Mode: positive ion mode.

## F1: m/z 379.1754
large (above 40% of base peak) | 213.128 [C15H17O+ (C5H10O6 lost)] / 241.123 [C16H17O2+ (C4H10O5 lost)] / 255.138 [C17H19O2+ (C3H8O5 lost)] / 273.149 [C17H21O3+ (C3H6O4 lost)] / 301.144 [C18H21O4+ (C2H6O3 lost)] / 315.159 [C19H23O4+ (CH2O2 + H2O lost)] / 333.169 / 347.150 [C19H23O6+ (CH4O lost)] / 361.164 / 379.176 [C20H27O7+ (precursor)]
Annotation: Likely formula C20H26O7 ([M+H]+, ion C20H27O7+). A better scan would help confirm this. tR 435 s.

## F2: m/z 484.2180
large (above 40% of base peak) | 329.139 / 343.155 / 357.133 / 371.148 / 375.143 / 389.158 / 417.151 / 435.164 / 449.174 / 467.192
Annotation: Composition C23H34NO10+; not identified further. tR 429 s.

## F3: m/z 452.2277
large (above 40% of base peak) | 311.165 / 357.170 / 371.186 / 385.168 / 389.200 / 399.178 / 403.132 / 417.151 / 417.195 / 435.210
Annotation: Composition C23H34NO8+; not identified further. A better scan would help confirm this. tR 431 s.

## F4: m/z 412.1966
large (above 40% of base peak) | 271.133 [C17H19O3+ (C3H11NO5 lost)] / 317.139 [C18H21O5+ (C2H9NO3 lost)] / 331.154 [C19H23O5+ (CH7NO3 lost)] / 335.149 [C18H23O6+ (C2H7NO2 lost)] / 345.133 [C19H21O6+ (CH9NO2 lost)] / 349.165 [C19H25O6+ (CH5NO2 lost)] / 363.144 [C19H23O7+ (CH7NO lost)] / 377.159 / 377.198 / 395.168
Annotation: Likely formula C20H26O8 ([M+NH4]+, ion C20H30NO8+). tR 437 s.

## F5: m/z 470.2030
large (above 40% of base peak) | 315.123 / 329.139 [C19H21O5+ (C3H11NO5 lost)] / 343.118 [C19H19O6+ (C3H13NO4 lost)] / 357.171 [C21H25O5+ (CH7NO5 lost)] / 375.144 [C20H23O7+ (C2H9NO3 lost)] / 403.130 / 417.195 / 421.144 / 435.162 / 435.214
Annotation: Composition C22H32NO10+; not identified further. tR 424 s.

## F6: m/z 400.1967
large (above 40% of base peak) | 245.118 / 259.133 [C16H19O3+ (C3H11NO5 lost)] / 273.112 [C16H17O4+ (C3H13NO4 lost)] / 287.128 [C17H19O4+ (C2H11NO4 lost)] / 291.123 [C16H19O5+ (C3H11NO3 lost)] / 305.138 [C17H21O5+ (C2H9NO3 lost)] / 333.133 [C18H21O6+ (CH9NO2 lost)] / 351.144 / 365.159 / 383.170 [C19H27O8+ (NH3 lost)]
Annotation: Likely formula C19H26O8 ([M+NH4]+, ion C19H30NO8+). tR 444 s.

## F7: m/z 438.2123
large (above 40% of base peak) | 343.155 [C20H23O5+ (C2H9NO3 lost)] / 357.170 [C21H25O5+ (CH7NO3 lost)] / 385.163 / 403.175 / 421.189
medium (10-40%) | 297.149 [C19H21O3+ (C3H11NO5 lost)] / 325.144 [C20H21O4+ (C2H11NO4 lost)] / 371.149 [C21H23O6+ (CH9NO2 lost)] / 375.180 [C21H27O6+ (CH5NO2 lost)] / 389.161 [C21H25O7+ (CH7NO lost)]
Annotation: Likely formula C22H28O8 ([M+NH4]+, ion C22H32NO8+). Likely class: Prenol lipids. tR 413 s.

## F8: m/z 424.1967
large (above 40% of base peak) | 199.112 [C14H15O+] / 227.107 [C15H15O2+ (C6H15NO6 lost)] / 269.118 / 301.144 [C18H21O4+ (C3H9NO4 lost)] / 329.139 [C19H21O5+ (C2H9NO3 lost)] / 361.165 [C20H25O6+ (CH5NO2 lost)] / 375.143 / 389.159 [C21H25O7+ (H2O + NH3 lost)] / 389.198 / 407.166
Annotation: Likely formula C21H26O8 ([M+NH4]+, ion C21H30NO8+). A better scan would help confirm this. tR 435 s.

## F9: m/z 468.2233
large (above 40% of base peak) | 295.133 / 313.144 / 355.155 [C21H23O5+ (C2H11NO4 lost)] / 373.166 [C21H25O6+ (C2H9NO3 lost)] / 387.181 [C22H27O6+ (CH7NO3 lost)] / 401.160 [C22H25O7+ (CH9NO2 lost)] / 415.168 / 419.174 / 433.183 / 451.200
Annotation: Likely formula C23H30O9 ([M+NH4]+, ion C23H34NO9+). tR 436 s.

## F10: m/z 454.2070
large (above 40% of base peak) | 299.128 / 359.149 [C20H23O6+ (C2H9NO3 lost)] / 373.202 / 387.142 / 391.173 / 401.202 / 405.153 / 419.161 / 419.209 / 437.177
Annotation: Composition C22H32NO9+; not identified further. tR 429 s.

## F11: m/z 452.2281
large (above 40% of base peak) | 357.171 [C21H25O5+ (C2H9NO3 lost)] / 371.186 [C22H27O5+ (CH7NO3 lost)] / 399.180 [C23H27O6+ (2 H2O + NH3 lost)] / 417.196 / 435.212
medium (10-40%) | 339.160 [C21H23O4+ (C2H11NO4 lost)] / 353.176 [C22H25O4+ (CH9NO4 lost)] / 385.169 / 389.202 / 417.151
Annotation: Likely formula C23H30O8 ([M+NH4]+, ion C23H34NO8+). tR 414 s.

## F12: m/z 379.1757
large (above 40% of base peak) | 199.112 [C14H15O+ (C6H12O6 lost)] / 241.122 [C16H17O2+ (C4H10O5 lost)] / 255.138 [C17H19O2+ (C3H8O5 lost)] / 273.149 [C17H21O3+ (C3H6O4 lost)] / 283.134 [C18H19O3+ (C2H8O4 lost)] / 301.144 [C18H21O4+ (C2H6O3 lost)] / 315.160 [C19H23O4+ (CH2O2 + H2O lost)] / 333.171 [C19H25O5+ (CH2O2 lost)] / 361.166 [C20H25O6+ (H2O lost)] / 379.176 [C20H27O7+ (precursor)]
Annotation: Composition C20H27O7+; not identified further. A better scan would help confirm this. tR 414 s.

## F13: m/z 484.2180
large (above 40% of base peak) | 269.118 / 297.113 / 311.128 / 329.139 / 357.133 [C20H21O6+ (C3H13NO4 lost)] / 371.149 [C21H23O6+ (C2H11NO4 lost)] / 389.159 / 417.150 / 435.165 [C22H27O9+ (CH7NO lost)] / 449.173
Annotation: Composition C23H34NO10+; not identified further. tR 435 s.

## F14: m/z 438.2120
large (above 40% of base peak) | 343.154 [C20H23O5+ (C2H9NO3 lost)] / 357.170 [C21H25O5+ (CH7NO3 lost)] / 371.149 [C21H23O6+ (CH9NO2 lost)] / 375.180 [C21H27O6+ (CH5NO2 lost)] / 385.161 / 389.161 [C21H25O7+ (CH7NO lost)] / 403.174 / 421.187 [C22H29O8+ (NH3 lost)]
medium (10-40%) | 325.143 [C20H21O4+ (C2H11NO4 lost)] / 361.165 [C20H25O6+ (C2H7NO2 lost)]
Annotation: Likely formula C22H28O8 ([M+NH4]+, ion C22H32NO8+). Likely class: Prenol lipids. tR 434 s.

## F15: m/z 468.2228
large (above 40% of base peak) | 327.160 [C20H23O4+ (C3H11NO5 lost)] / 355.154 [C21H23O5+ (C2H11NO4 lost)] / 373.167 [C21H25O6+ (C2H9NO3 lost)] / 387.181 [C22H27O6+ (CH7NO3 lost)] / 401.162 [C22H25O7+ (CH9NO2 lost)] / 415.172 / 419.178 / 433.188 [C23H29O8+ (H2O + NH3 lost)] / 451.204
medium (10-40%) | 313.144
Annotation: Likely formula C23H30O9 ([M+NH4]+, ion C23H34NO9+). A better scan would help confirm this. tR 412 s.

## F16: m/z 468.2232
large (above 40% of base peak) | 341.138 [C20H21O5+ (C3H13NO4 lost)] / 355.154 [C21H23O5+ (C2H11NO4 lost)] / 373.166 [C21H25O6+ (C2H9NO3 lost)] / 387.181 [C22H27O6+ (CH7NO3 lost)] / 401.161 [C22H25O7+ (CH9NO2 lost)] / 405.196 / 415.168 / 419.177 / 433.185 / 451.203
Annotation: Likely formula C23H30O9 ([M+NH4]+, ion C23H34NO9+). tR 424 s.

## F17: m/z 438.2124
large (above 40% of base peak) | 297.149 [C19H21O3+ (C3H11NO5 lost)] / 343.154 [C20H23O5+ (C2H9NO3 lost)] / 357.170 [C21H25O5+ (CH7NO3 lost)] / 371.149 [C21H23O6+ (CH9NO2 lost)] / 375.181 [C21H27O6+ (CH5NO2 lost)] / 389.162 [C21H25O7+ (CH7NO lost)] / 403.174 / 421.187 [C22H29O8+ (NH3 lost)]
medium (10-40%) | 325.144 [C20H21O4+ (C2H11NO4 lost)] / 385.161
Annotation: Likely formula C22H28O8 ([M+NH4]+, ion C22H32NO8+). Likely class: Prenol lipids. tR 428 s.

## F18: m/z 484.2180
large (above 40% of base peak) | 283.134 / 311.128 / 329.139 / 357.134 [C20H21O6+ (C3H13NO4 lost)] / 371.149 [C21H23O6+ (C2H11NO4 lost)] / 389.160 [C21H25O7+ (C2H9NO3 lost)] / 403.176 [C22H27O7+ (CH7NO3 lost)] / 417.153 / 435.168 [C22H27O9+ (CH7NO lost)] / 449.175
Annotation: Likely formula C23H30O10 ([M+NH4]+, ion C23H34NO10+). tR 417 s.

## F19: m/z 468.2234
large (above 40% of base peak) | 313.144 / 341.139 [C20H21O5+ (C3H13NO4 lost)] / 355.155 [C21H23O5+ (C2H11NO4 lost)] / 373.166 [C21H25O6+ (C2H9NO3 lost)] / 387.181 [C22H27O6+ (CH7NO3 lost)] / 401.163 [C22H25O7+ (CH9NO2 lost)] / 415.170 / 419.177 / 433.185 / 451.203
Annotation: Likely formula C23H30O9 ([M+NH4]+, ion C23H34NO9+). tR 430 s.

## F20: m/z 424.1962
large (above 40% of base peak) | 329.139 [C19H21O5+ (C2H9NO3 lost)] / 343.154 [C20H23O5+ (CH7NO3 lost)] / 357.134 [C20H21O6+ (CH9NO2 lost)] / 361.165 [C20H25O6+ (CH5NO2 lost)] / 371.186 / 375.144 [C20H23O7+ (CH7NO lost)] / 389.159 / 389.197 / 407.164 / 407.210
Annotation: Likely formula C21H26O8 ([M+NH4]+, ion C21H30NO8+). tR 428 s.

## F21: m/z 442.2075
large (above 40% of base peak) | 287.128 / 315.123 [C18H19O5+ (C3H13NO4 lost)] / 329.139 [C19H21O5+ (C2H11NO4 lost)] / 347.150 [C19H23O6+ (C2H9NO3 lost)] / 365.160 [C19H25O7+ (C2H7NO2 lost)] / 375.144 [C20H23O7+ (CH9NO2 lost)] / 379.176 [C20H27O7+ (CH5NO2 lost)] / 389.154 / 393.156 [C20H25O8+ (CH7NO lost)] / 407.167
Annotation: Composition C21H32NO9+; not identified further. tR 414 s.

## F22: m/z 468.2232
large (above 40% of base peak) | 313.144 / 341.139 [C20H21O5+ (C3H13NO4 lost)] / 355.155 [C21H23O5+ (C2H11NO4 lost)] / 373.165 [C21H25O6+ (C2H9NO3 lost)] / 391.178 [C21H27O7+ (C2H7NO2 lost)] / 401.160 [C22H25O7+ (CH9NO2 lost)] / 415.168 / 419.175 / 433.180 / 451.198 [C23H31O9+ (NH3 lost)]
Annotation: Likely formula C23H30O9 ([M+NH4]+, ion C23H34NO9+). tR 442 s.

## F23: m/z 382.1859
large (above 40% of base peak) | 95.086 [C7H11+] / 287.128 [C17H19O4+ (C2H9NO3 lost)] / 301.180 / 319.154 [C18H23O5+ (CH5NO2 lost)] / 329.175 / 333.134 [C18H21O6+ (CH7NO lost)] / 347.149 [C19H23O6+ (H2O + NH3 lost)] / 347.186 / 365.159 [C19H25O7+ (NH3 lost)] / 365.197
Annotation: Composition C19H28NO7+; not identified further. tR 426 s.

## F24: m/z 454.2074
large (above 40% of base peak) | 299.128 / 359.149 [C20H23O6+ (C2H9NO3 lost)] / 373.165 [C21H25O6+ (CH7NO3 lost)] / 387.142 / 391.174 / 401.202 / 405.154 [C21H25O8+ (CH7NO lost)] / 419.163 / 419.211 / 437.179
Annotation: Composition C22H32NO9+; not identified further. A better scan would help confirm this. tR 416 s.

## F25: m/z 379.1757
large (above 40% of base peak) | 287.086 / 347.108 / 379.177 [C20H27O7+ (precursor)]
medium (10-40%) | 241.122 [C16H17O2+ (C4H10O5 lost)] / 255.139 [C17H19O2+ (C3H8O5 lost)] / 283.133 [C18H19O3+ (C2H8O4 lost)] / 301.144 [C18H21O4+ (C2H6O3 lost)] / 319.155 [C18H23O5+ (C2H4O2 lost)] / 343.154 [C20H23O5+ (2 H2O lost)] / 361.165 [C20H25O6+ (H2O lost)]
Annotation: Likely formula C20H26O7 ([M+H]+, ion C20H27O7+). tR 428 s.

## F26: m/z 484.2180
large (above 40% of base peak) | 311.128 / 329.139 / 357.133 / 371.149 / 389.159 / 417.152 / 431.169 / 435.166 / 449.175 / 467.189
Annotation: Composition C23H34NO10+; not identified further. tR 423 s.

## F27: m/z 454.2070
large (above 40% of base peak) | 313.144 [C19H21O4+ (C3H11NO5 lost)] / 359.149 / 373.164 / 377.160 [C20H25O7+ (C2H7NO2 lost)] / 387.141 / 401.200 / 405.153 / 419.160 / 419.209 / 437.175
Annotation: Composition C22H32NO9+; not identified further. tR 437 s.

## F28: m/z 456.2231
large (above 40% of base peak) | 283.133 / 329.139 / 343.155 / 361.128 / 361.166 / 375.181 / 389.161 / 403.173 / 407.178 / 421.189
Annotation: Likely formula C22H30O9 ([M+NH4]+, ion C22H34NO9+). tR 416 s.

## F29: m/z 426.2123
large (above 40% of base peak) | 285.149 [C18H21O3+ (C3H11NO5 lost)] / 313.144 [C19H21O4+ (C2H11NO4 lost)] / 331.155 [C19H23O5+ (C2H9NO3 lost)] / 345.170 [C20H25O5+ (CH7NO3 lost)] / 359.149 [C20H23O6+ (CH9NO2 lost)] / 363.181 [C20H27O6+ (CH5NO2 lost)] / 373.165 [C21H25O6+ (2 H2O + NH3 lost)] / 377.161 [C20H25O7+ (CH7NO lost)] / 391.175 / 409.190
Annotation: Likely formula C21H28O8 ([M+NH4]+, ion C21H32NO8+). tR 439 s.

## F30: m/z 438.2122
large (above 40% of base peak) | 343.155 [C20H23O5+ (C2H9NO3 lost)] / 357.170 [C21H25O5+ (CH7NO3 lost)] / 375.181 [C21H27O6+ (CH5NO2 lost)] / 385.162 / 389.161 [C21H25O7+ (CH7NO lost)] / 403.174 / 421.187 [C22H29O8+ (NH3 lost)]
medium (10-40%) | 297.149 [C19H21O3+ (C3H11NO5 lost)] / 325.144 [C20H21O4+ (C2H11NO4 lost)] / 361.165 [C20H25O6+ (C2H7NO2 lost)]
Annotation: Composition C22H32NO8+; not identified further. Likely class: Prenol lipids. tR 422 s.

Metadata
Source given for the study: environmental samples
MS platform: Q Exactive
Preparation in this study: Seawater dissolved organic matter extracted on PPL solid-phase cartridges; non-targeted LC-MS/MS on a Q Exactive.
Extract: PPL solid-phase extraction
Setting: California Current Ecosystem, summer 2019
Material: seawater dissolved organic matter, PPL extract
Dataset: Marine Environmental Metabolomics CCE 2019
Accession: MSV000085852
